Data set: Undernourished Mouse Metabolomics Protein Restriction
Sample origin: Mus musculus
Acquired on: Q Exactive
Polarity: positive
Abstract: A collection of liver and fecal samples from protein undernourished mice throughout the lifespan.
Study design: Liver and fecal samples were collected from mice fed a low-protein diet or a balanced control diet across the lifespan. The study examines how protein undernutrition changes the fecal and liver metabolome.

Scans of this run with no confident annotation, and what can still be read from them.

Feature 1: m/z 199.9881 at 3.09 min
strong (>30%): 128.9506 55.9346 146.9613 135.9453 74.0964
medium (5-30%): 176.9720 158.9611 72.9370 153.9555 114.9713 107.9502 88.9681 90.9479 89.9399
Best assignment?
Likely inorganic or metal-containing ion.

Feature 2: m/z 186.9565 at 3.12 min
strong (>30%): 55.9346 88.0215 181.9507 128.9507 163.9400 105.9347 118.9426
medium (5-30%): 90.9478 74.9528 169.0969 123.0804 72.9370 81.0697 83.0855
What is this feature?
Likely inorganic or metal-containing ion.

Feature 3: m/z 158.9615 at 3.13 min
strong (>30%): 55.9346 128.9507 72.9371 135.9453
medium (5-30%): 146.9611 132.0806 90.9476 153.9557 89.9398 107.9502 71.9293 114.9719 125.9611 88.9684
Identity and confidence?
Likely inorganic or metal-containing ion.

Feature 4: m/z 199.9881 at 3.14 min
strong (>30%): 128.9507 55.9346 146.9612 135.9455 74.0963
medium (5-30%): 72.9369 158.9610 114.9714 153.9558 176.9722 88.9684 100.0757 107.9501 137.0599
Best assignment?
Likely inorganic or metal-containing ion.

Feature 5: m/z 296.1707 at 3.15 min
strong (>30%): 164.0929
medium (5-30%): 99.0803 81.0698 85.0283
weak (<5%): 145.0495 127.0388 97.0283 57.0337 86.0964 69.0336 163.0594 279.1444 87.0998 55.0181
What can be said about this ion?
Fragments: 145.0495 C6H9O4+, 99.0803 C6H11O+, 85.0283 C4H5O2+, 81.0698 C6H9+. C12H26NO7+; most likely C12H22O7 as [M+NH4]+. No structure assigned.

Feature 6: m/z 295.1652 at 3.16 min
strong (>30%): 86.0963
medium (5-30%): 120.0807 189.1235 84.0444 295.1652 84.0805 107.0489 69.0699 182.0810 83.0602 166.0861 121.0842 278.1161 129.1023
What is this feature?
Fragments: 189.1235 C8H17N2O3+, 120.0807 C8H10N+, 107.0489 C7H7O+, 86.0963 C5H12N+, 84.0805 C5H10N+, 84.0444 C4H6NO+. Tentatively H-Leu-Tyr-OH, CC(C)CC(N)C(=O)NC(Cc1ccc(O)cc1)C(=O)O or a related isomer (C15H22N2O4, [M+H]+). Class: Carboxylic acids and derivatives.
Possible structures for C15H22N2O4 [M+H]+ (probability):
  H-Leu-Tyr-OH, CC(C)CC(N)C(=O)NC(Cc1ccc(O)cc1)C(=O)O: 53%
  Ile-Tyr, CCC(C)C(N)C(=O)NC(Cc1ccc(O)cc1)C(=O)O: 11%
  not listed: 36%

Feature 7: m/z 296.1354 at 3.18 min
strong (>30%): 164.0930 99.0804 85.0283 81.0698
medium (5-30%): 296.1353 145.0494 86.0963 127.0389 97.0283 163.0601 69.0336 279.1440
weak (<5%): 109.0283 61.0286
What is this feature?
Precursor loses C5H8O4 to 164.0930. Tentative formulas, best first: C12H18N5O4+ (92% of fragment height). Top candidate: [M+H]+ of C12H17N5O4. Under C12H18N5O4+: fragments: 164.0930 C7H10N5+, 145.0494 C6H9O4+, 99.0804 C6H11O+, 86.0963 C5H12N+, 85.0283 C4H5O2+, 81.0698 C6H9+. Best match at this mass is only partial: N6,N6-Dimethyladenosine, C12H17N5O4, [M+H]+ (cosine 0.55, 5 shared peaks).

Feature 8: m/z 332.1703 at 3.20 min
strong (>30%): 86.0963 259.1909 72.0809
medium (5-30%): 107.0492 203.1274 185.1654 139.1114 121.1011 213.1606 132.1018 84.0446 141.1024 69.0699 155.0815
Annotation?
Precursor loses C5H7NO3 to 203.1274. Peaks explained: 203.1274 C10H19O4+, 107.0492 C7H7O+, 86.0963 C5H12N+, 72.0809 C4H10N+. Tentative composition C15H26NO7+.

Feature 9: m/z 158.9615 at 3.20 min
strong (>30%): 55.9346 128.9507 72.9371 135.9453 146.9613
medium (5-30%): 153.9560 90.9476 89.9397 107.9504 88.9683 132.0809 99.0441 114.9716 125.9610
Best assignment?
Likely inorganic or metal-containing ion.

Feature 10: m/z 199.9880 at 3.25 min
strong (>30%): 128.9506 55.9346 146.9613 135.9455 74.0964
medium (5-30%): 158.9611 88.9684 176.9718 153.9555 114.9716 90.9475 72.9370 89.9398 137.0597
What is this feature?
Likely inorganic or metal-containing ion.

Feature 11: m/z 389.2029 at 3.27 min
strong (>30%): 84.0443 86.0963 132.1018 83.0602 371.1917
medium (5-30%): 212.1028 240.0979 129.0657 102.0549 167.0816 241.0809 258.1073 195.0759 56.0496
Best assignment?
Precursor loses H2O to 371.1917. Peaks explained: 86.0963 C5H12N+, 84.0443 C4H6NO+. Tentatively Gln-Glu-Leu, CC(C)CC(NC(=O)C(CCC(=O)O)NC(=O)C(N)CCC(N)=O)C(=O)O or a related isomer (C16H28N4O7, [M+H]+). Class: Carboxylic acids and derivatives.
Possible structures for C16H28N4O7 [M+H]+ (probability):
  Gln-Glu-Leu, CC(C)CC(NC(=O)C(CCC(=O)O)NC(=O)C(N)CCC(N)=O)C(=O)O: 34%
  Gln-Glu-Ile, CCC(C)C(NC(=O)C(CCC(=O)O)NC(=O)C(N)CCC(N)=O)C(=O)O: 9%
  Glu-Gln-Leu, CC(C)CC(NC(=O)C(CCC(N)=O)NC(=O)C(N)CCC(=O)O)C(=O)O: 8%
  not listed: 49%

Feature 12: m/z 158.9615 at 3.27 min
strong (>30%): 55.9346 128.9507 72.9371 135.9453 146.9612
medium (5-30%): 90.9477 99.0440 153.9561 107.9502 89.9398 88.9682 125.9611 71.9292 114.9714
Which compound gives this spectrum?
Likely inorganic or metal-containing ion.

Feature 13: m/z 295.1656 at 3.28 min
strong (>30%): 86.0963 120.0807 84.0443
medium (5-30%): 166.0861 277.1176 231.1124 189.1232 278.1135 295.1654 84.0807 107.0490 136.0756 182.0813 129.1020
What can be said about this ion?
Fragments: 166.0861 C9H12NO2+, 120.0807 C8H10N+, 86.0963 C5H12N+, 84.0443 C4H6NO+. Tentatively H-Leu-Tyr-OH, CC(C)CC(N)C(=O)NC(Cc1ccc(O)cc1)C(=O)O or a related isomer (C15H22N2O4, [M+H]+). Class: Carboxylic acids and derivatives.
Possible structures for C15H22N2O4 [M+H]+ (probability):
  H-Leu-Tyr-OH, CC(C)CC(N)C(=O)NC(Cc1ccc(O)cc1)C(=O)O: 54%
  Ile-Tyr, CCC(C)C(N)C(=O)NC(Cc1ccc(O)cc1)C(=O)O: 11%
  not listed: 35%

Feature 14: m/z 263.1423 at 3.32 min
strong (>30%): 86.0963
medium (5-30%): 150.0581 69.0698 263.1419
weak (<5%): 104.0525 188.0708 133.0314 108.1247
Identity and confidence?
Assigned ions: 150.0581 C5H12NO2S+, 86.0963 C5H12N+. C11H23N2O3S+; most likely C11H22N2O3S as [M+H]+. No structure assigned. Class: Carboxylic acids and derivatives.
Possible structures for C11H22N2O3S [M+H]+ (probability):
  Leu-met, CSCCC(NC(=O)C(N)CC(C)C)C(=O)O: 17%
  H-Ile-Met-OH, CCC(C)C(N)C(=O)NC(CCSC)C(=O)O: 7%
  not listed: 76%

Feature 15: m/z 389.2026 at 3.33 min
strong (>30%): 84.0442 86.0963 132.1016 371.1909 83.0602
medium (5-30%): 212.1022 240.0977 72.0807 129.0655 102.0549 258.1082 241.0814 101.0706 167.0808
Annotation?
Precursor loses H2O to 371.1909. Peaks explained: 371.1909 C16H27N4O6+, 212.1022 C9H14N3O3+, 132.1016 C6H14NO2+, 86.0963 C5H12N+, 84.0442 C4H6NO+, 83.0602 C4H7N2+. Tentatively Gln-Glu-Leu, CC(C)CC(NC(=O)C(CCC(=O)O)NC(=O)C(N)CCC(N)=O)C(=O)O or a related isomer (C16H28N4O7, [M+H]+). Class: Carboxylic acids and derivatives.
Possible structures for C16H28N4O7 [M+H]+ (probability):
  Gln-Glu-Leu, CC(C)CC(NC(=O)C(CCC(=O)O)NC(=O)C(N)CCC(N)=O)C(=O)O: 34%
  Gln-Glu-Ile, CCC(C)C(NC(=O)C(CCC(=O)O)NC(=O)C(N)CCC(N)=O)C(=O)O: 9%
  Glu-Gln-Leu, CC(C)CC(NC(=O)C(CCC(N)=O)NC(=O)C(N)CCC(=O)O)C(=O)O: 8%
  not listed: 49%

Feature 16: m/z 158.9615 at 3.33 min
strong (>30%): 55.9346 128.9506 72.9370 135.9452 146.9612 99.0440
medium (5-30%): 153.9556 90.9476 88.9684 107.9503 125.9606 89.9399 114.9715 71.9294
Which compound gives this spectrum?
Likely inorganic or metal-containing ion.

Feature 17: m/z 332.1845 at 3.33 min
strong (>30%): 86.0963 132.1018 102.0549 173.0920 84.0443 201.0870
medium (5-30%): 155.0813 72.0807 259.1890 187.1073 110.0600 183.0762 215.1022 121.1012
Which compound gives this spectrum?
Tentative formulas, best first: C19H26NO4+ (57% of fragment height). Under C19H26NO4+: assigned ions: 132.1018 C6H14NO2+, 102.0549 C4H8NO2+, 86.0963 C5H12N+. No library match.

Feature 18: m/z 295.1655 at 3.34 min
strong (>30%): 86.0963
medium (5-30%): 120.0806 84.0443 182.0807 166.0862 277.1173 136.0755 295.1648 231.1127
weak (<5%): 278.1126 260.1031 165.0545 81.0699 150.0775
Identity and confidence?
Fragment formulas: 182.0807 C9H12NO3+, 120.0806 C8H10N+, 86.0963 C5H12N+, 84.0443 C4H6NO+. Tentatively H-Leu-Tyr-OH, CC(C)CC(N)C(=O)NC(Cc1ccc(O)cc1)C(=O)O or a related isomer (C15H22N2O4, [M+H]+). Class: Carboxylic acids and derivatives.
Possible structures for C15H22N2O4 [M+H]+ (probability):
  H-Leu-Tyr-OH, CC(C)CC(N)C(=O)NC(Cc1ccc(O)cc1)C(=O)O: 55%
  Ile-Tyr, CCC(C)C(N)C(=O)NC(Cc1ccc(O)cc1)C(=O)O: 11%
  not listed: 34%

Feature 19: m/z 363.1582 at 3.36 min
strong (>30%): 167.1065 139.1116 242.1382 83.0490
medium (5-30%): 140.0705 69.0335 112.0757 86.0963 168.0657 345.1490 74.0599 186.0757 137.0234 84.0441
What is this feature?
Tentative formulas, best first: C15H27N2O6S+ (98% of fragment height). Top candidate: [M+H]+ of C15H26N2O6S. Under C15H27N2O6S+: assigned ions: 242.1382 C12H20NO4+, 167.1065 C10H15O2+, 139.1116 C9H15O+, 83.0490 C5H7O+. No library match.

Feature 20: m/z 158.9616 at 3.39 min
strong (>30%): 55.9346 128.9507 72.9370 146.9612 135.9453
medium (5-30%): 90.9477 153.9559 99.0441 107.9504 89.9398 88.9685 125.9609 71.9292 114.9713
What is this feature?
Likely inorganic or metal-containing ion.

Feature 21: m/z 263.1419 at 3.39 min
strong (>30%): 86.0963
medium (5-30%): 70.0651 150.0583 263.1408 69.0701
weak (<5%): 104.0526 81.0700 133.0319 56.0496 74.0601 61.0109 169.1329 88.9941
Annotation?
Assigned ions: 150.0583 C5H12NO2S+, 86.0963 C5H12N+, 70.0651 C4H8N+. C11H23N2O3S+; most likely C11H22N2O3S as [M+H]+. No structure assigned. Class: Carboxylic acids and derivatives.
Possible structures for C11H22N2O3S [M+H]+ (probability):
  Leu-met, CSCCC(NC(=O)C(N)CC(C)C)C(=O)O: 17%
  H-Ile-Met-OH, CCC(C)C(N)C(=O)NC(CCSC)C(=O)O: 7%
  not listed: 76%

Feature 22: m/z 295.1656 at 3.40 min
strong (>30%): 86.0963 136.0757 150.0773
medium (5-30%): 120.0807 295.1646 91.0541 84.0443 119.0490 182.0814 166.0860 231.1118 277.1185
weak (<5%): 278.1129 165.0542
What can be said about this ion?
Assigned ions: 136.0757 C8H10NO+, 120.0807 C8H10N+, 91.0541 C7H7+, 86.0963 C5H12N+. C15H23N2O4+; most likely C15H22N2O4 as [M+H]+. No structure assigned.
Possible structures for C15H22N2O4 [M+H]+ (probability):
  H-Leu-Tyr-OH, CC(C)CC(N)C(=O)NC(Cc1ccc(O)cc1)C(=O)O: 19%
  Ile-Tyr, CCC(C)C(N)C(=O)NC(Cc1ccc(O)cc1)C(=O)O: 6%
  not listed: 75%

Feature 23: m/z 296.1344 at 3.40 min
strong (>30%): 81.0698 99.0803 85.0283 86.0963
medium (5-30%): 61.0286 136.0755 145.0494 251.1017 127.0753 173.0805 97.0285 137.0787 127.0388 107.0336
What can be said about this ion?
Tentative composition C12H18N5O4+. A better scan would help confirm this.
Possible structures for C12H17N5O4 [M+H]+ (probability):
  N6,N6-Dimethyladenosine, CN(C)c1ncnc2c1ncn2C1OC(CO)C(O)C1O: 21%
  not listed: 79%

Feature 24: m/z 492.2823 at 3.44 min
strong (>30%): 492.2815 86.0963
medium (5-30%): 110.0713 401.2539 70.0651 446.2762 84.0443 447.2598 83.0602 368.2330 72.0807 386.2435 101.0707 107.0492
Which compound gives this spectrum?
Precursor loses CH3NO to 447.2598, CH2O2 to 446.2762. Tentative composition C24H38N5O6+. A better scan would help confirm this.

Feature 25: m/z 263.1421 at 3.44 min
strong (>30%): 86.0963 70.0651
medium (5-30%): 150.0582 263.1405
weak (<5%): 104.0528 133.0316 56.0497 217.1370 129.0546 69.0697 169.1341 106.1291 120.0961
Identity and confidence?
Fragments: 150.0582 C5H12NO2S+, 86.0963 C5H12N+, 70.0651 C4H8N+. C11H23N2O3S+; most likely C11H22N2O3S as [M+H]+. No structure assigned. Class: Carboxylic acids and derivatives.
Possible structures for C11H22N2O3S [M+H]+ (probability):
  Leu-met, CSCCC(NC(=O)C(N)CC(C)C)C(=O)O: 17%
  H-Ile-Met-OH, CCC(C)C(N)C(=O)NC(CCSC)C(=O)O: 7%
  not listed: 76%

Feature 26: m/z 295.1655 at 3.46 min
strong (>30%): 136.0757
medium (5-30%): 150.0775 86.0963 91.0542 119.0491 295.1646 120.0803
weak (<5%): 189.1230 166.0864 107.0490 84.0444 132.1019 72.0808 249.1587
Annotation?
Fragment formulas: 136.0757 C8H10NO+, 86.0963 C5H12N+. C15H23N2O4+; most likely C15H22N2O4 as [M+H]+. No structure assigned. Class: Carboxylic acids and derivatives.
Possible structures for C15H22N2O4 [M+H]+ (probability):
  H-Tyr-Ile-OH, CCC(C)C(NC(=O)C(N)Cc1ccc(O)cc1)C(=O)O: 23%
  H-Tyr-Leu-OH, CC(C)CC(NC(=O)C(N)Cc1ccc(O)cc1)C(=O)O: 12%
  not listed: 65%

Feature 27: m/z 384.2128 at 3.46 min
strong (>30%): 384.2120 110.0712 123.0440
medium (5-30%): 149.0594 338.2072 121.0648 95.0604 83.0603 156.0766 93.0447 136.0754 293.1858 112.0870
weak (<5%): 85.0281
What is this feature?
Precursor loses CH2O2 to 338.2072. Tentative composition C18H30N3O6+. A better scan would help confirm this.

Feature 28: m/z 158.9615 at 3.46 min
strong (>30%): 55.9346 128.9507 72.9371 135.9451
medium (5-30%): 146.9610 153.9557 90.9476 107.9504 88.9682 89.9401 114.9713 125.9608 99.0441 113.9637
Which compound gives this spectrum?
Likely inorganic or metal-containing ion.

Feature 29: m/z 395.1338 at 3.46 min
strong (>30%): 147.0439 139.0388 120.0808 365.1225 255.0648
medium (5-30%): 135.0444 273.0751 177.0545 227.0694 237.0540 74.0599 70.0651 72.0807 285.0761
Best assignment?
Precursor loses CH2O to 365.1225. By mass alone: 139.0388 C7H7O3+, 120.0808 C8H10N+, 74.0599 C3H8NO+, 72.0807 C4H10N+, 70.0651 C4H8N+. Formula: undetermined. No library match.
